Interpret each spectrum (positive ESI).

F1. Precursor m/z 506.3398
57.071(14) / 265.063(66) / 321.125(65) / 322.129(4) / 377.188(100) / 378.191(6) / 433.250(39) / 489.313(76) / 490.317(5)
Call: Losses from the precursor: NH3 to 489.313. Tentatively bis(2,4-ditert-butylphenyl) methyl phosphate, COP(=O)(Oc1ccc(C(C)(C)C)cc1C(C)(C)C)Oc1ccc(C(C)(C)C)cc1C(C)(C)C (C29H45O4P, [M+NH4]+). Confidence 0.64. Retention time: 448 s.
Ranked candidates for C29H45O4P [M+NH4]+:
bis(2,4-ditert-butylphenyl) methyl phosphate, COP(=O)(Oc1ccc(C(C)(C)C)cc1C(C)(C)C)Oc1ccc(C(C)(C)C)cc1C(C)(C)C 0.64
other 0.36

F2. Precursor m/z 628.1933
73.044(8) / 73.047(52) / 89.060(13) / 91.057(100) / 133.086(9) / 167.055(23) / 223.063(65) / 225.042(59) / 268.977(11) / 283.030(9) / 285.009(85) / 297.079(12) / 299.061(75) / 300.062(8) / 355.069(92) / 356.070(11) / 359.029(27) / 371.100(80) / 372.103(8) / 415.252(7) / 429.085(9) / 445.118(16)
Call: Likely siloxane background ion. Confidence 0.95. Retention time: 397 s.

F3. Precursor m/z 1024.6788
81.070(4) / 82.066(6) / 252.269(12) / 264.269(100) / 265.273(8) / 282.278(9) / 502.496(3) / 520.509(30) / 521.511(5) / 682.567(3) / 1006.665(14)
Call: Losses from the precursor: H2O to 1006.665. C52H98NO18+; most likely C52H97NO18 as [M+H]+. No structure assigned. Likely class: Sphingolipids. Confidence 0.98. Retention time: 444 s.
Ranked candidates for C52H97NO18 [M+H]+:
CCCCCCCCCCCCCC=CC(O)C(COC1OC(CO)C(OC2OC(CO)C(OC3OC(CO)C(O)C(O)C3O)C(O)C2O)C(O)C1O)NC(=O)CCCCCCCCCCCCCCC 0.29
iGb3Cer d18:1/16:0, CCCCCCCCCCCCCC=CC(O)C(COC1OC(CO)C(OC2OC(CO)C(O)C(OC3OC(CO)C(O)C(O)C3O)C2O)C(O)C1O)NC(=O)CCCCCCCCCCCCCCC 0.09
CCCCCCCCCCCCCC=CC(O)C(COC1OC(COC2OC(COC3OC(CO)C(O)C(O)C3O)C(O)C(O)C2O)C(O)C(O)C1O)NC(=O)CCCCCCCCCCCCCCC 0.05
other 0.57

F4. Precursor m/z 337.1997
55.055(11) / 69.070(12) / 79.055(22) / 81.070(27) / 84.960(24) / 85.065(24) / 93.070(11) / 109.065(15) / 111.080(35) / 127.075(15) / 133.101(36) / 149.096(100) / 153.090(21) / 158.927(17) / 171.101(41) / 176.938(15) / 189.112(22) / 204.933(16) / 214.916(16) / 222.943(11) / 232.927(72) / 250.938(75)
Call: Small ions: 81.070 C6H9+, 79.055 C6H7+, 69.070 C5H9+, 55.055 C4H7+. Formula: undetermined. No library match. Retention time: 329 s.

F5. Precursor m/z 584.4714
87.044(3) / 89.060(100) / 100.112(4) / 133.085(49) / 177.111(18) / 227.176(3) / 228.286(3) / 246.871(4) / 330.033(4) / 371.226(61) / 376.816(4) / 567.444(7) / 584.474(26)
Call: Tentatively CCCCCCCCCCCCCCOCCOCCOCCOCCOCCOCCOCCOCCO or a related isomer (C30H62O9, [M+NH4]+). Confidence 0.59. Retention time: 354 s.
Ranked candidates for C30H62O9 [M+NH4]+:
CCCCCCCCCCCCCCOCCOCCOCCOCCOCCOCCOCCOCCO 0.59
other 0.41

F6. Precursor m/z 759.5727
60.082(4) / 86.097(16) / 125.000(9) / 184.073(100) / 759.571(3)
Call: [M+H]+ of PC 34:2, C42H80NO8P. What was isolated is the M+1 isotope of that ion. Confidence 0.92. Retention time: 413 s.

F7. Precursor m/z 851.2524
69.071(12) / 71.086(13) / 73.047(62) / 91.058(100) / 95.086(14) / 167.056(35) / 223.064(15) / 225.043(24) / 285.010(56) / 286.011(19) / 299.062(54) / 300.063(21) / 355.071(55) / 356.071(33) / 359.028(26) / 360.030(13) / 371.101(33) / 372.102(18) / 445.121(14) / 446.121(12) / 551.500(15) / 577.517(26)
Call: Likely siloxane background ion. Confidence 0.95. Retention time: 453 s.

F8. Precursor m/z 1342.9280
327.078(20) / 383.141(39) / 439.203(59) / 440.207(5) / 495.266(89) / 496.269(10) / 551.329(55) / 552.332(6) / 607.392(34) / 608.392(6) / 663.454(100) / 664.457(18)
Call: The ion is C84H130NO8P2+. This ion alone may not settle the call. Retention time: 439 s.

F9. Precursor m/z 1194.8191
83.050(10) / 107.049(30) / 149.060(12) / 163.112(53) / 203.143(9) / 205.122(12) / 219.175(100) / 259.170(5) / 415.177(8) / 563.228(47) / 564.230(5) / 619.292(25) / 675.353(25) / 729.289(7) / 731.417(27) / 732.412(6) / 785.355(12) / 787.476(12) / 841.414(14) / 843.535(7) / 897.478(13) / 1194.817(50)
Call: Likely Antioxidant 1010, CC(C)(C)c1cc(CCC(=O)OCC(COC(=O)CCc2cc(C(C)(C)C)c(O)c(C(C)(C)C)c2)(COC(=O)CCc2cc(C(C)(C)C)c(O)c(C(C)(C)C)c2)COC(=O)CCc2cc(C(C)(C)C)c(O)c(C(C)(C)C)c2)cc(C(C)(C)C)c1O (C73H108O12, [M+NH4]+). Confidence 0.84. Retention time: 452 s.
Ranked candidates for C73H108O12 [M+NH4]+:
Antioxidant 1010, CC(C)(C)c1cc(CCC(=O)OCC(COC(=O)CCc2cc(C(C)(C)C)c(O)c(C(C)(C)C)c2)(COC(=O)CCc2cc(C(C)(C)C)c(O)c(C(C)(C)C)c2)COC(=O)CCc2cc(C(C)(C)C)c(O)c(C(C)(C)C)c2)cc(C(C)(C)C)c1O 0.84
other 0.16

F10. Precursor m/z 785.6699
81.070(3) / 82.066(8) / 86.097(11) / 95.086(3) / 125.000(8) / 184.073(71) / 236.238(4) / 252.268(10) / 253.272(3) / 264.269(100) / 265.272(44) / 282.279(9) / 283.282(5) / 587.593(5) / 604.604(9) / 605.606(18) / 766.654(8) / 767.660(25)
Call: Losses from the precursor: H2O to 767.660, C6H12O6 to 605.606. Small ions: 86.097 C5H12N+, 82.066 C5H8N+. Formula: undetermined. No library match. Retention time: 452 s.

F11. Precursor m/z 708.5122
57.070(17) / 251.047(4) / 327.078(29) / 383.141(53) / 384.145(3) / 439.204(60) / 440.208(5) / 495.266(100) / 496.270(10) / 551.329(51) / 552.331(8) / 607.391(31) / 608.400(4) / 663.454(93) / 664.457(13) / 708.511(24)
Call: Losses from the precursor: C2H7N to 663.454. Small ions: 57.070 C4H9+. Formula: undetermined. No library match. Retention time: 437 s.

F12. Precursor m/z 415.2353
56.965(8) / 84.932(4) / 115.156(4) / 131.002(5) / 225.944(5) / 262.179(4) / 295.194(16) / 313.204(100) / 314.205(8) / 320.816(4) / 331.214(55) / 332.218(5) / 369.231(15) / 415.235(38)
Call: Losses from the precursor: CH2O2 to 369.231. Tentative formulas, best first: C22H31N4O4+, score 0.23. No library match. Retention time: 352 s.

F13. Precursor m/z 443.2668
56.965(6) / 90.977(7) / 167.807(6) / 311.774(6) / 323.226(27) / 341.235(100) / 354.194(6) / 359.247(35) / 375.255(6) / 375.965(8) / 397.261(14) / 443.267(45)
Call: Losses from the precursor: CH2O2 to 397.261. Tentative formulas, best first: C22H40N2O5P+, score 0.12. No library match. Retention time: 387 s.

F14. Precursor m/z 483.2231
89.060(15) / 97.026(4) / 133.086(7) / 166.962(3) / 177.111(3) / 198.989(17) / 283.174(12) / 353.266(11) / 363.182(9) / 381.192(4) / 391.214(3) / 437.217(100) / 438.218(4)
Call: Losses from the precursor: CH2O2 to 437.217. Small ions: 89.060 C4H9O2+. Formula: undetermined. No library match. Retention time: 353 s.

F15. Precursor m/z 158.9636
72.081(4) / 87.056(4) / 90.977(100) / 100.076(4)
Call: Likely inorganic or metal-containing ion. This scan alone may not settle the call. Confidence 0.71. Retention time: 400 s.

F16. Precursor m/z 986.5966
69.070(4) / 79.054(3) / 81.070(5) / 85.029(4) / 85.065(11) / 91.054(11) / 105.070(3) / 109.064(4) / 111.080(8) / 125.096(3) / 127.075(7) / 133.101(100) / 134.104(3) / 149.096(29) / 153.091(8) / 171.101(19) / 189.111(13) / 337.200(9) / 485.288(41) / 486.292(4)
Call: Likely CCCc1ccc(C2OC(C(O)CO)C3OC(c4ccc(CCC)cc4)OC(CCC)C3O2)cc1 (C29H40O6, [2M+NH4]+). This ion alone may not settle the call. Confidence 0.75. Retention time: 329 s.

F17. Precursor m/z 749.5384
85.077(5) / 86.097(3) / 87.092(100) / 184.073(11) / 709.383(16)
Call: Small ions: 87.092 C4H11N2+, 85.077 C4H9N2+. Formula: undetermined. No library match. Retention time: 443 s.

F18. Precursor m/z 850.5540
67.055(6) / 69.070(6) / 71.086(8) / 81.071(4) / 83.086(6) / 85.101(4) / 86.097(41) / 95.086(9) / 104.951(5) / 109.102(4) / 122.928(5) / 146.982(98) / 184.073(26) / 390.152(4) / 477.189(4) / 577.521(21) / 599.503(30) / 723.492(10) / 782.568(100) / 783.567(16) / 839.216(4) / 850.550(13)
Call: Small ions: 95.086 C7H11+, 86.097 C5H12N+, 83.086 C6H11+, 71.086 C5H11+, 69.070 C5H9+, 67.055 C5H7+. Formula: undetermined. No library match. Retention time: 423 s.

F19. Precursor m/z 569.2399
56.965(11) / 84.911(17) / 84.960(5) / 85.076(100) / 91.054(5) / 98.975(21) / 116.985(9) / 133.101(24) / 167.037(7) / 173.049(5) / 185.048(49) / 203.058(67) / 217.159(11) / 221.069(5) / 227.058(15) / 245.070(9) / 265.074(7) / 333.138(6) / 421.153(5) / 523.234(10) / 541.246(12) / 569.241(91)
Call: Losses from the precursor: CO to 541.246, CH2O2 to 523.234. Small ions: 85.076 C4H9N2+. Formula: undetermined. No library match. Retention time: 328 s.

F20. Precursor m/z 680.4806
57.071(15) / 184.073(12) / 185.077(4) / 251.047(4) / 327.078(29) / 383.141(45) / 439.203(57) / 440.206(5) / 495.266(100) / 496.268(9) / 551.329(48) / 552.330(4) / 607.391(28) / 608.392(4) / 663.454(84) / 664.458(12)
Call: Losses from the precursor: NH3 to 663.454. Peaks explained: 663.454 C42H64O4P+, 495.266 C30H40O4P+. Likely Tris(2,4-di-tert-butylphenyl)phosphate, CC(C)(C)c1ccc(OP(=O)(Oc2ccc(C(C)(C)C)cc2C(C)(C)C)Oc2ccc(C(C)(C)C)cc2C(C)(C)C)c(C(C)(C)C)c1 (C42H63O4P, [M+NH4]+). Likely class: Organic phosphoric acids and derivatives. Confidence 0.85. Retention time: 443 s.
Ranked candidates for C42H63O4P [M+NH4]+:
Tris(2,4-di-tert-butylphenyl)phosphate, CC(C)(C)c1ccc(OP(=O)(Oc2ccc(C(C)(C)C)cc2C(C)(C)C)Oc2ccc(C(C)(C)C)cc2C(C)(C)C)c(C(C)(C)C)c1 0.85
other 0.15

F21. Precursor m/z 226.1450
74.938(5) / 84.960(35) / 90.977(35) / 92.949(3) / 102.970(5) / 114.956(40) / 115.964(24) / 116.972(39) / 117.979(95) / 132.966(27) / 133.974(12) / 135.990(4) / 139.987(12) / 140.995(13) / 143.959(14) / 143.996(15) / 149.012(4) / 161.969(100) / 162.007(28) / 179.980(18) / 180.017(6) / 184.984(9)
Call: Likely inorganic or metal-containing ion. Confidence 0.80. Retention time: 354 s.

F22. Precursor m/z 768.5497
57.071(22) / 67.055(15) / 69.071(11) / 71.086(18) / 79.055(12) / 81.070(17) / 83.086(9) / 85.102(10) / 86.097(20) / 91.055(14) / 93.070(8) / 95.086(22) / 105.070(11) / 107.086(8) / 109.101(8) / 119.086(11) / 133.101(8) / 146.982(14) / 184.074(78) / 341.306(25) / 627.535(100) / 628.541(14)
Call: Losses from the precursor: C2H8NO4P to 627.535. Ion formula probably C43H79NO8P+. Confidence 0.89. Retention time: 426 s.

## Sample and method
Sample: run type: pooled QC; method: positive mode LC-MS, Q Exactive
Data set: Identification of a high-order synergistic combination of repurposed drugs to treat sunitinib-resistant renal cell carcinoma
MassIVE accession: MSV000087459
